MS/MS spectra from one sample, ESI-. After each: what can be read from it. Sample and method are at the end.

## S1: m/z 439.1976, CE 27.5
dominant (over 70%) | 59.014 [C2H3O2-], 87.009 [C3H3O3-]
minor (10 to 30%) | 71.014 [C3H3O2-], 135.045 [C8H7O2-], 161.025 [C9H5O3-], 207.139 [C13H19O2-], 237.150 [C14H21O3-]
trace (up to 10%) | 113.025 [C5H5O3-], 141.020 [C6H5O4-], 235.077 [C16H11O2-]
Interpretation: Ion formula probably C22H31O9-. Confidence 0.88.
Structure candidates for C20H28O7 [M+CH3COO]-, most likely first: Pteroside B, Cc1cc2c(c(C)c1CCOC1OC(CO)C(O)C(O)C1O)C(=O)C(C)C2: 11%; none of these: 89%

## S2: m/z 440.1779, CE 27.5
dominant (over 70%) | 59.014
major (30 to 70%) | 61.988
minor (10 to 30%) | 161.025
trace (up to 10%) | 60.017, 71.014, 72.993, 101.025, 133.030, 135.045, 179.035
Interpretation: Ranked ion formulas (unconfirmed): C17H30NO12- (score 0.87, explains 87%). Assuming C17H30NO12-: main product ions: 179.035 C9H7O4-, 161.025 C9H5O3-, 135.045 C8H7O2-, 133.030 C8H5O2-, 101.025 C4H5O3-, 72.993 C2HO3-, 71.014 C3H3O2-, 59.014 C2H3O2-.

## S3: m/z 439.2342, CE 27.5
dominant (over 70%) | 59.014 [C2H3O2-]
minor (10 to 30%) | 135.045 [C8H7O2-], 161.025 [C9H5O3-]
trace (up to 10%) | 72.993 [C2HO3-], 133.030 [C8H5O2-], 179.035 [C9H7O4-], 197.046
Interpretation: Ion formula probably C23H35O8-. Confidence 0.75.

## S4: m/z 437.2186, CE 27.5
dominant (over 70%) | 59.014 [C2H3O2-]
minor (10 to 30%) | 73.030 [C3H5O2-]
trace (up to 10%) | 71.014 [C3H3O2-], 101.025 [C4H5O3-], 113.025 [C5H5O3-], 135.045 [C8H7O2-], 161.025 [C9H5O3-]
Interpretation: Ion formula probably C23H33O8-. Confidence 0.63.

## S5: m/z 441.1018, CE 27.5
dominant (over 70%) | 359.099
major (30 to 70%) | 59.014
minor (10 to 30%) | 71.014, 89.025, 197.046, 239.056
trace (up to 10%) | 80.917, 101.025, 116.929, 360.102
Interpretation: Fragments with one fitting formula: 101.025 C4H5O3-, 89.025 C3H5O3-, 71.014 C3H3O2-, 59.014 C2H3O2-.

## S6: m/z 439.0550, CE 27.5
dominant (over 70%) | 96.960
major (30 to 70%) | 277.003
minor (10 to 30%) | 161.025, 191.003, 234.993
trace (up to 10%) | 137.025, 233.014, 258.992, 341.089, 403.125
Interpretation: Neutral losses: C6H10O5 to 277.003. Ranked ion formulas (unconfirmed): C15H19O13S- (score 0.65, explains 84%). Top candidate: [M-H]- of C15H20O13S. Assuming C15H19O13S-: fragments: 341.089 C15H17O9-, 277.003 C9H9O8S-, 258.992 C9H7O7S-, 234.993 C7H7O7S-, 233.014 C8H9O6S-, 191.003 C6H7O5S-, 161.025 C9H5O3-, 137.025 C7H5O3-, 96.960 HO4S-.

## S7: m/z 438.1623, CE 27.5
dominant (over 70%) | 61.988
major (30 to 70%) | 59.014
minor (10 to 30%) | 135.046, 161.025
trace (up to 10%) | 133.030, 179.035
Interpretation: Ranked ion formulas (unconfirmed): C17H28NO12- (score 0.82, explains 87%); C18H32NO7S2- (score 0.14, explains 87%). Assuming C17H28NO12-: fragment formulas: 161.025 C9H5O3-, 135.046 C8H7O2-, 133.030 C8H5O2-, 59.014 C2H3O2-.

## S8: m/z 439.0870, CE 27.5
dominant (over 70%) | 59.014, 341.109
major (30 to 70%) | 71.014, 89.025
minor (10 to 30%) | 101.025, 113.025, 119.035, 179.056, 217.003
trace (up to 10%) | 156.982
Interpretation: Fragments with one fitting formula: 119.035 C4H7O4-, 113.025 C5H5O3-, 101.025 C4H5O3-, 89.025 C3H5O3-, 71.014 C3H3O2-, 59.014 C2H3O2-.

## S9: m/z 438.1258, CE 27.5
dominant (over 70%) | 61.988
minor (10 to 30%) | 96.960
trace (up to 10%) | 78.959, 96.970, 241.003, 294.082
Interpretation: Ranked ion formulas (unconfirmed): C20H25ClN3O4S- (score 0.67, explains 83%). Assuming C20H25ClN3O4S-: fragment formulas: 241.003 C9H6ClN2O4-, 96.970 CH2ClO3-, 96.960 HO4S-, 78.959 CClO2-.

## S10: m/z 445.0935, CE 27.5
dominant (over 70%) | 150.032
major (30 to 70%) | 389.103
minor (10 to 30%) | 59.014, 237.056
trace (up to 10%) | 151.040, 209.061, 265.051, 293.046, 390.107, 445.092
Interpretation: Ranked ion formulas (unconfirmed): C25H17O8- (score 0.60, explains 95%). Top candidate: [M-H]- of C25H18O8. Assuming C25H17O8-: main product ions: 389.103 C23H17O6-, 293.046 C17H9O5-, 265.051 C16H9O4-, 237.056 C15H9O3-, 209.061 C14H9O2-, 151.040 C8H7O3-, 59.014 C2H3O2-.

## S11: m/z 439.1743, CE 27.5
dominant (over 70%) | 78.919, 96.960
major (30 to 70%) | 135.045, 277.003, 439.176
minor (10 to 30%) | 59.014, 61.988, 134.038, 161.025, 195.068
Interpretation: Fragments with one fitting formula: 59.014 C2H3O2-.

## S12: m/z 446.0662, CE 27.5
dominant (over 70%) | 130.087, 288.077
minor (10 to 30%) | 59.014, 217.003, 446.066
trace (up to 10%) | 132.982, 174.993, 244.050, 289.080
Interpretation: Fragments with one fitting formula: 130.087 C6H12NO2-, 59.014 C2H3O2-.

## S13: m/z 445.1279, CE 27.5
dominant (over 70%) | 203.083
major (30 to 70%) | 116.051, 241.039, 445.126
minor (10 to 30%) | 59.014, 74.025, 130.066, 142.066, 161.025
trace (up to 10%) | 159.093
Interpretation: Fragments with one fitting formula: 159.093 C10H11N2-, 142.066 C10H8N-, 130.066 C9H8N-, 116.051 C8H6N-, 74.025 C2H4NO2-, 59.014 C2H3O2-. Ranked ion formulas (unconfirmed): C18H25N2O9S- (score 0.45, explains 97%).

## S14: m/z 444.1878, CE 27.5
dominant (over 70%) | 59.014 [C2H3O2-]
major (30 to 70%) | 71.014 [C3H3O2-], 150.032 [C8H6O3-•]
minor (10 to 30%) | 101.024 [C4H5O3-], 109.030 [C6H5O2-], 135.046 [C8H7O2-], 145.030 [C9H5O2-], 209.062 [C14H9O2-], 265.052, 389.103
Interpretation: Ion formula probably C20H30NO10-. Confidence 0.60.
Structure candidates for C20H31NO10 [M-H]-, most likely first: Cc1ccc(NC2OC(CO)C(OC3OC(CO)C(O)C(O)C3O)C(O)C2O)cc1C: 18%; none of these: 82%

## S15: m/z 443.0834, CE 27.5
dominant (over 70%) | 153.020 [C7H5O4-]
major (30 to 70%) | 82.954
minor (10 to 30%) | 151.004
trace (up to 10%) | 59.014 [C2H3O2-], 83.014 [C4H3O2-], 109.030 [C6H5O2-], 125.025 [C6H5O3-], 135.046 [C8H7O2-], 161.025 [C9H5O3-], 399.093 [C17H19O11- (loss of CO2)]
Interpretation: Ion formula probably C18H19O13-. Confidence 0.90.
